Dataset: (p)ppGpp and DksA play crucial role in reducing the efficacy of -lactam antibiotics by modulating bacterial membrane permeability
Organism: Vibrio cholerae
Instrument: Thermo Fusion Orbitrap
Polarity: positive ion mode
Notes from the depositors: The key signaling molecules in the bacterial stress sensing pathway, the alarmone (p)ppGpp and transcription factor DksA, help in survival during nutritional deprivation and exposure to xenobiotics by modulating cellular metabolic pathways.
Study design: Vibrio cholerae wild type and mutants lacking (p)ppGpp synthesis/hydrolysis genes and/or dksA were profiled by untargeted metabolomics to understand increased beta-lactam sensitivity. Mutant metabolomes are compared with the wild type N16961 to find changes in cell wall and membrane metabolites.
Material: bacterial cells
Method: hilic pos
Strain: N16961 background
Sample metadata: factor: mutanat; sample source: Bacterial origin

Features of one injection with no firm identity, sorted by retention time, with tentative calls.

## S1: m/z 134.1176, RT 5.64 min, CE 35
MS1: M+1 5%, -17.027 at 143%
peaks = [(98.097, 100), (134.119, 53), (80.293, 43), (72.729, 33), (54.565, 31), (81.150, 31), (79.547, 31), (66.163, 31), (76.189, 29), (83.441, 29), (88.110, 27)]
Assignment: Ion formula probably C6H16NO2+. Another ion of the same compound would help confirm this. Much of the strong signal is not assigned to this ion.

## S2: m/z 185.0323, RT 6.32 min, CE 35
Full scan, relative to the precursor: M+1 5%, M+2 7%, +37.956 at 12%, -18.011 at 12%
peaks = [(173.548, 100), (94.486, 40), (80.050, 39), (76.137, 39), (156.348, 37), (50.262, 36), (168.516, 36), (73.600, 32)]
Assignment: The ion is C5H10KN2O3+. Another ion of the same compound would help confirm this. Much of the strong signal is not assigned to this ion.

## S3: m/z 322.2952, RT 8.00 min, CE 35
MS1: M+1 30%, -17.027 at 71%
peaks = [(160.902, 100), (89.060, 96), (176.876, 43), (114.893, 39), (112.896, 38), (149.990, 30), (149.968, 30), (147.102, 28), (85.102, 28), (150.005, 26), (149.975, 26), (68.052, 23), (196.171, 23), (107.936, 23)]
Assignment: Unassigned.
